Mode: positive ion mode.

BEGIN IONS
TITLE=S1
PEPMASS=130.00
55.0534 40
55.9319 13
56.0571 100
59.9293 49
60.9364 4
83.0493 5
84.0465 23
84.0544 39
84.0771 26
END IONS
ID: Reads as inorganic or metal-containing ion. This scan alone may not settle the call. Confidence 0.78. RT = 3.5 min

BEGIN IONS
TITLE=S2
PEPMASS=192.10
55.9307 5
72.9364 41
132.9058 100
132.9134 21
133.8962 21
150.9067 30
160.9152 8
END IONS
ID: Reads as inorganic or metal-containing ion. Confidence 0.80. RT = 3.6 min

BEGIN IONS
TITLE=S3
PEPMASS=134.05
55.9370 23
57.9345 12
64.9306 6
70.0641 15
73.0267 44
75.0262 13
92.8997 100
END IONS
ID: Reads as inorganic or metal-containing ion. This scan alone may not settle the call. Confidence 0.78. RT = 3.6 min

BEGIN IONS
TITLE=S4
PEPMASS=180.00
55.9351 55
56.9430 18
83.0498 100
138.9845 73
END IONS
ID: Reads as inorganic or metal-containing ion. This scan alone may not settle the call. Confidence 0.78. RT = 3.5 min

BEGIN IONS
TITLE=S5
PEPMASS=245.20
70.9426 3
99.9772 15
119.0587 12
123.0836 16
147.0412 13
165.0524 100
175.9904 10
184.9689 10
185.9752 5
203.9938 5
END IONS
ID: Reads as inorganic or metal-containing ion. This scan alone may not settle the call. Confidence 0.78. RT = 3.5 min

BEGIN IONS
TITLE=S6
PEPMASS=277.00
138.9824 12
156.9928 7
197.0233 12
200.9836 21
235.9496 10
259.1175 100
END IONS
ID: Reads as inorganic or metal-containing ion. This scan alone may not settle the call. Confidence 0.78. RT = 3.5 min

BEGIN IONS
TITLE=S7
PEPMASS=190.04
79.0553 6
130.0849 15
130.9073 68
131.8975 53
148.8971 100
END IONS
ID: Reads as inorganic or metal-containing ion. This scan alone may not settle the call. Confidence 0.78. RT = 3.5 min

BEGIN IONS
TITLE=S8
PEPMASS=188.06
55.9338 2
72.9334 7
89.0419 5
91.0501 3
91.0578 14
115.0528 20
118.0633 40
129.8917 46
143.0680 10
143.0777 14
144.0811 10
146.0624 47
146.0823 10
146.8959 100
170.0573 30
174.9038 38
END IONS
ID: Reads as inorganic or metal-containing ion. This scan alone may not settle the call. Confidence 0.78. RT = 3.5 min

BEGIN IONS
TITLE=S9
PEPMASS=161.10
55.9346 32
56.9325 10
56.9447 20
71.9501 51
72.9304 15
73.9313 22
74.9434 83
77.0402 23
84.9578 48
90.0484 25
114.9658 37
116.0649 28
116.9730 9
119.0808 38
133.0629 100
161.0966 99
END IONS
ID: Reads as inorganic or metal-containing ion. This scan alone may not settle the call. Confidence 0.78. RT = 3.6 min

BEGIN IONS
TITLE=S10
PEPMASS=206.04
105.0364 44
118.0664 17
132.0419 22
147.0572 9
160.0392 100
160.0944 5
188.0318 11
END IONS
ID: No confident formula. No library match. RT = 3.6 min

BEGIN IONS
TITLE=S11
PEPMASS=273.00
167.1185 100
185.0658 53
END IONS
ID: Reads as inorganic or metal-containing ion. This scan alone may not settle the call. Confidence 0.78. RT = 3.5 min

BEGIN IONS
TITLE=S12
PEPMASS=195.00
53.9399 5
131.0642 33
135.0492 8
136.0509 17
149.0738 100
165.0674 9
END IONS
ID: Reads as inorganic or metal-containing ion. This scan alone may not settle the call. Confidence 0.78. RT = 3.5 min

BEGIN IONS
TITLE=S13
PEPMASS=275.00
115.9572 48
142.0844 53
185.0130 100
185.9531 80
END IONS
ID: Reads as inorganic or metal-containing ion. This scan alone may not settle the call. Confidence 0.78. RT = 3.5 min

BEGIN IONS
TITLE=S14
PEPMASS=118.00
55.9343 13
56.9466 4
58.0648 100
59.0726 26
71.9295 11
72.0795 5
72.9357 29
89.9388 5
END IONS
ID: Reads as inorganic or metal-containing ion. Confidence 0.80. RT = 3.6 min

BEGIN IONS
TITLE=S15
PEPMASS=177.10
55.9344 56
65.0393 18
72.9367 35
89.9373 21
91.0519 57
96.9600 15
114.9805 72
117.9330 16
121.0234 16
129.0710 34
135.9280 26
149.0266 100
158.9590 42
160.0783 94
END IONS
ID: Reads as inorganic or metal-containing ion. This scan alone may not settle the call. Confidence 0.78. RT = 3.6 min

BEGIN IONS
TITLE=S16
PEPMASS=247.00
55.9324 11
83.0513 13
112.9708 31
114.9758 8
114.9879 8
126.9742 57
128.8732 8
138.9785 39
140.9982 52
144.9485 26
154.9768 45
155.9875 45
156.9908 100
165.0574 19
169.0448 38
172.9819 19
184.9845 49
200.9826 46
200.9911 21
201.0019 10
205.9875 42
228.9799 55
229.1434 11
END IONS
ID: Reads as inorganic or metal-containing ion. This scan alone may not settle the call. Confidence 0.78. RT = 3.5 min

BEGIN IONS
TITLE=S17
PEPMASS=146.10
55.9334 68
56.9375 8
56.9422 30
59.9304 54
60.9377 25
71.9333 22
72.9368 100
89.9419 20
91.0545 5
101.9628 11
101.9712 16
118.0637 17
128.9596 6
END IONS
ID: Reads as inorganic or metal-containing ion. Confidence 0.80. RT = 3.6 min

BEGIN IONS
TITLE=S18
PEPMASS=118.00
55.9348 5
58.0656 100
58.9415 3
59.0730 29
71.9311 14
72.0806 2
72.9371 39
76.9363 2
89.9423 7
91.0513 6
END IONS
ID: Reads as inorganic or metal-containing ion. Confidence 0.80. RT = 3.5 min

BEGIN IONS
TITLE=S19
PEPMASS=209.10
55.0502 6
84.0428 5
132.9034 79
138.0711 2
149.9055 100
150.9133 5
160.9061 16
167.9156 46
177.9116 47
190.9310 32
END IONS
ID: Reads as inorganic or metal-containing ion. Confidence 0.80. RT = 3.5 min

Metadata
Source: Mus musculus
MS platform: ABI Sciex 5600 TripleTOF
Material: serum
Treatment: none (chow diet)
Genotype: wild type
Sample: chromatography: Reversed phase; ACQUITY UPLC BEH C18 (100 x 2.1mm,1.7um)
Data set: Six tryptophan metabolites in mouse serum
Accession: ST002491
